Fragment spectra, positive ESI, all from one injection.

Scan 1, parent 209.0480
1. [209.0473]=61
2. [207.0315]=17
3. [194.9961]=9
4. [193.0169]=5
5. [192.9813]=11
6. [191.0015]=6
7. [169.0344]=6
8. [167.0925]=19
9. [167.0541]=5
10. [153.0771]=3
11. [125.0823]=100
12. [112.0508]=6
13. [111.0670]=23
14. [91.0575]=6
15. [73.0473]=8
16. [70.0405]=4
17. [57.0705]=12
Reads as siloxane background ion. This scan alone may not settle the call. Confidence 0.93. RT = 0.1 min

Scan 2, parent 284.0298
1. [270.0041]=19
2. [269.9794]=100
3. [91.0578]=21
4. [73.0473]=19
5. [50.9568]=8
Reads as inorganic or metal-containing ion. This scan alone may not settle the call. Confidence 0.78. RT = 0.1 min

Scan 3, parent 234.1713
1. [234.1704]=18 = C12H20N5+ (precursor)
2. [229.0006]=7
3. [227.0217]=48
4. [219.0087]=34
5. [211.0270]=27
6. [179.0912]=8
7. [178.1084]=34 = C8H12N5+ (loss of C4H8)
8. [172.2143]=6
9. [161.0821]=100 = C8H9N4+ (loss of C4H11N)
10. [137.0820]=66 = C6H9N4+ (loss of C6H11N)
11. [131.1692]=5
12. [95.0609]=14 = C5H7N2+
13. [86.0285]=6
14. [57.0706]=29 = C4H9+
15. [54.0751]=7
Ion C12H20N5+, likely [M+H]+ of C12H19N5; structure open. Confidence 0.73. RT = 0.1 min

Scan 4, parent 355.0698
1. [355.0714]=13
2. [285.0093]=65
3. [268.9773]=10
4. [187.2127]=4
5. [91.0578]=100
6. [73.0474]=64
Reads as siloxane background ion. Confidence 0.95. RT = 0.1 min

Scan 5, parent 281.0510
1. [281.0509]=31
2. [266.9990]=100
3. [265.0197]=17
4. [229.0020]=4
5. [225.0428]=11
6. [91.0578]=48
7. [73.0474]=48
Reads as siloxane background ion. Confidence 0.95. RT = 0.1 min

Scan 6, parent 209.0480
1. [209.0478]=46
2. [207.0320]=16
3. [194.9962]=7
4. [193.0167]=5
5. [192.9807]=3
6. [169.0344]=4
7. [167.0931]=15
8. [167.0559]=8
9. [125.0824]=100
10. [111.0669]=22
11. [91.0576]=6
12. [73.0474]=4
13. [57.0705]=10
Reads as siloxane background ion. This scan alone may not settle the call. Confidence 0.93. RT = 0.1 min

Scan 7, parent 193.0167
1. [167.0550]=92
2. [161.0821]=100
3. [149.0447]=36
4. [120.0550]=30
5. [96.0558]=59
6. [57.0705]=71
Reads as siloxane background ion. This scan alone may not settle the call. Confidence 0.93. RT = 0.2 min

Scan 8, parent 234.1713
1. [234.1710]=18 = C12H20N5+ (precursor)
2. [227.2537]=4
3. [227.0217]=42
4. [211.0282]=22
5. [193.1439]=5
6. [179.0923]=7
7. [178.1087]=34 = C8H12N5+ (loss of C4H8)
8. [161.0823]=100 = C8H9N4+ (loss of C4H11N)
9. [137.0821]=64 = C6H9N4+ (loss of C6H11N)
10. [120.0557]=7 = C6H6N3+
11. [96.0562]=5 = C4H6N3+
12. [95.0607]=11 = C5H7N2+
13. [88.0221]=7
14. [69.0452]=4 = C3H5N2+
15. [57.0707]=33 = C4H9+
Ion C12H20N5+, likely [M+H]+ of C12H19N5; structure open. Confidence 0.75. RT = 0.2 min

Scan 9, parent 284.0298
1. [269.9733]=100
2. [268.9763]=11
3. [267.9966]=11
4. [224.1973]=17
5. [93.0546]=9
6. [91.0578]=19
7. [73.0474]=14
Reads as inorganic or metal-containing ion. This scan alone may not settle the call. Confidence 0.78. RT = 0.2 min

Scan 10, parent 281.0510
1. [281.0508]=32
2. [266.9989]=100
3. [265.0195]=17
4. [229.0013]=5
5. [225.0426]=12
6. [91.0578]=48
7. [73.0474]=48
Reads as siloxane background ion. Confidence 0.95. RT = 0.2 min

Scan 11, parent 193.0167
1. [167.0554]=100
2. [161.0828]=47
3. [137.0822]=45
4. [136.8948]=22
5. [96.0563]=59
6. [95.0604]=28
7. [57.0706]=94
Reads as siloxane background ion. This scan alone may not settle the call. Confidence 0.93. RT = 0.3 min

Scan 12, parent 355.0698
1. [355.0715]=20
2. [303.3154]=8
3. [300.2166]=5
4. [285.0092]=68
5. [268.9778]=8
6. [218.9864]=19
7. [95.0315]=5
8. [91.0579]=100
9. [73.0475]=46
Reads as siloxane background ion. Confidence 0.95. RT = 0.3 min

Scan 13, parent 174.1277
1. [174.1278]=100 = C12H16N+ (precursor)
2. [159.1051]=7 = C11H13N+•
3. [145.0894]=5 = C10H11N+•
4. [132.0805]=23 = C9H10N+ (loss of C3H6)
5. [88.0220]=22
Ion C12H16N+, likely [M+H]+ of C12H15N; structure open. Confidence 0.88. RT = 0.3 min.
Structure candidates for C12H15N [M+H]+, most likely first: 25% 2,2,4-Trimethyl-1,2-dihydroquinoline, CC1=CC(C)(C)Nc2ccccc21 | 75% something else

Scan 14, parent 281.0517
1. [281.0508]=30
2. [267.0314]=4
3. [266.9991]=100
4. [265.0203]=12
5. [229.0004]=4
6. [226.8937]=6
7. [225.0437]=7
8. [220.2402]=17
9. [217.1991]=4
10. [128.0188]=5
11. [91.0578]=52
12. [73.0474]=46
Reads as siloxane background ion. Confidence 0.95. RT = 0.3 min

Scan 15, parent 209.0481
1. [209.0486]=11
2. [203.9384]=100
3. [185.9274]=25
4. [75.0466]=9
Reads as inorganic or metal-containing ion. This scan alone may not settle the call. Confidence 0.78. RT = 0.3 min

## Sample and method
Source given for the study: environmental samples
Acquired on: Q Exactive
This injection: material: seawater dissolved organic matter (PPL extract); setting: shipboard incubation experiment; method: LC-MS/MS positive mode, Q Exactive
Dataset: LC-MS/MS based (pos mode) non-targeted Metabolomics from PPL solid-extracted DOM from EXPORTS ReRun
Tags: dom, EXPORTS, Marine Metabolomics
